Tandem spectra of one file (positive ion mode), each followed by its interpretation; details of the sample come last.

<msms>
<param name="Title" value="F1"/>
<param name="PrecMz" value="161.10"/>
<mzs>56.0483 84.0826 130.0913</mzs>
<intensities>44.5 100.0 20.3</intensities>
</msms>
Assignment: Reads as inorganic or metal-containing ion. This scan alone may not settle the call. Confidence 0.78. RT 1.1 min.

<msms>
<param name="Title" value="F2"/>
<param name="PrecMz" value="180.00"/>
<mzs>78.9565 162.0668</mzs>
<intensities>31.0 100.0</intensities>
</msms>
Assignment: Reads as inorganic or metal-containing ion. This scan alone may not settle the call. Confidence 0.78. RT 1.0 min.

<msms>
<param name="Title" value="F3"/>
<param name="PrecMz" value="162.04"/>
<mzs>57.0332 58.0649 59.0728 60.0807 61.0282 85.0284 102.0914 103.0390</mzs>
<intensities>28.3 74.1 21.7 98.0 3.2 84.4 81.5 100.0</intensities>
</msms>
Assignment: Low-mass fragments fit 103.0390 C4H7O3+, 85.0284 C4H5O2+, 58.0649 C3H8N+, 57.0332 C3H5O+. Often a marker: 85.0284 (the acylcarnitine marker); isomers are possible. Formula: undetermined. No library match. RT 1.1 min.

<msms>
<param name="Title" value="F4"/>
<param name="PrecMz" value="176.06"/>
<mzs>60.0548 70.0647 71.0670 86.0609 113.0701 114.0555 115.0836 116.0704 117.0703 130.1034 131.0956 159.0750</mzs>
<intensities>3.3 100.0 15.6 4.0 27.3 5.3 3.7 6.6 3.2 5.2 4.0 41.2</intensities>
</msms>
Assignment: Reads as inorganic or metal-containing ion. This scan alone may not settle the call. Confidence 0.78. RT 1.1 min.

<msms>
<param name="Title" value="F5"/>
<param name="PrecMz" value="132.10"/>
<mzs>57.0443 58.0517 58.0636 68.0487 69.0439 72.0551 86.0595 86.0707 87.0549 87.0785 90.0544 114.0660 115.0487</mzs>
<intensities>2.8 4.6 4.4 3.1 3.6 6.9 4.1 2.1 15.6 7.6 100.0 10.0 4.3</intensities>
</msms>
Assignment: Low-mass fragments fit 87.0549 C3H7N2O+. Formula: undetermined. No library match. The spectrum may be mixed. RT 1.1 min.

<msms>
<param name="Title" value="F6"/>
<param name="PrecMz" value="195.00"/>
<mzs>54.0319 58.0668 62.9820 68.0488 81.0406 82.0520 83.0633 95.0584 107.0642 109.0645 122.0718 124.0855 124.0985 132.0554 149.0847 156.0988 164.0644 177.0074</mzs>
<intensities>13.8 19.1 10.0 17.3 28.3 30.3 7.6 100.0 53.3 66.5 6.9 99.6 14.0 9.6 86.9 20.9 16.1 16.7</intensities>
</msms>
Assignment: Formula: undetermined. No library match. RT 1.2 min.

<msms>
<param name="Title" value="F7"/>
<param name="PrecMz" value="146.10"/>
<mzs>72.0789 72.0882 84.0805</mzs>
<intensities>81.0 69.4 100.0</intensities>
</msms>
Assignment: Reads as inorganic or metal-containing ion. This scan alone may not settle the call. Confidence 0.78. RT 1.1 min.

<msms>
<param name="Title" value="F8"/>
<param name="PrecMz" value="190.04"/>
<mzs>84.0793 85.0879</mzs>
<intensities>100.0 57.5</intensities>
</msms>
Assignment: Reads as inorganic or metal-containing ion. This scan alone may not settle the call. Confidence 0.78. RT 1.0 min.

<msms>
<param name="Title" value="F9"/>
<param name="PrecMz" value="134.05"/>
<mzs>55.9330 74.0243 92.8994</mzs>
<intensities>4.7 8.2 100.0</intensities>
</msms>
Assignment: Reads as inorganic or metal-containing ion. This scan alone may not settle the call. Confidence 0.78. RT 1.2 min.

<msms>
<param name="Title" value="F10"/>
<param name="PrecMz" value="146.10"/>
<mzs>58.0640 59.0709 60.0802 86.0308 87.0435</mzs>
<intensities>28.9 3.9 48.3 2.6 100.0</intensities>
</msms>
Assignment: Reads as inorganic or metal-containing ion. This scan alone may not settle the call. Confidence 0.78. RT 1.1 min.

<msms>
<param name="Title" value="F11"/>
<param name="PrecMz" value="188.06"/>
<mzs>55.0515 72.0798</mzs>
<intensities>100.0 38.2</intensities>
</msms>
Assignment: Reads as inorganic or metal-containing ion. This scan alone may not settle the call. Confidence 0.78. RT 1.0 min.

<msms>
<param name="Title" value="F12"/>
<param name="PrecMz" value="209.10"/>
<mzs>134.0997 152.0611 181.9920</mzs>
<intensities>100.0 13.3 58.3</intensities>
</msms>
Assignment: Reads as inorganic or metal-containing ion. This scan alone may not settle the call. Confidence 0.78. RT 1.1 min.

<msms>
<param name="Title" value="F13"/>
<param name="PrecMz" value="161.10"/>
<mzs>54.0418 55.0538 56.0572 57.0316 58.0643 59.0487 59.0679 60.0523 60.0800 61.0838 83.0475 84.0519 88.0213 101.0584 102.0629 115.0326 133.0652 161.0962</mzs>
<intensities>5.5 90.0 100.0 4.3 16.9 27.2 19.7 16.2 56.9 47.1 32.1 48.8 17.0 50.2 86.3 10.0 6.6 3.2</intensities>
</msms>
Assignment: Reads as inorganic or metal-containing ion. This scan alone may not settle the call. Confidence 0.78. RT 1.3 min.

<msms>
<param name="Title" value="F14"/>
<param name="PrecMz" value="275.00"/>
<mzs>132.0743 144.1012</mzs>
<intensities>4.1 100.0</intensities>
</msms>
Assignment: Reads as inorganic or metal-containing ion. This scan alone may not settle the call. Confidence 0.78. RT 1.2 min.

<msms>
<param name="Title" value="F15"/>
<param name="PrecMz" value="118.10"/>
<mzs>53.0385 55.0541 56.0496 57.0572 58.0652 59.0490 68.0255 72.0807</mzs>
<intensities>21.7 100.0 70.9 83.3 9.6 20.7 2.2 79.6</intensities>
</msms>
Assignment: Low-mass fragments fit 59.0490 C3H7O+. Formula: undetermined. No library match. RT 1.4 min.

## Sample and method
Species: Mus musculus
Mass spectrometer: ABI Sciex 5600 TripleTOF
Treatment: none (chow diet)
Genotype: wild type
Material: serum
Run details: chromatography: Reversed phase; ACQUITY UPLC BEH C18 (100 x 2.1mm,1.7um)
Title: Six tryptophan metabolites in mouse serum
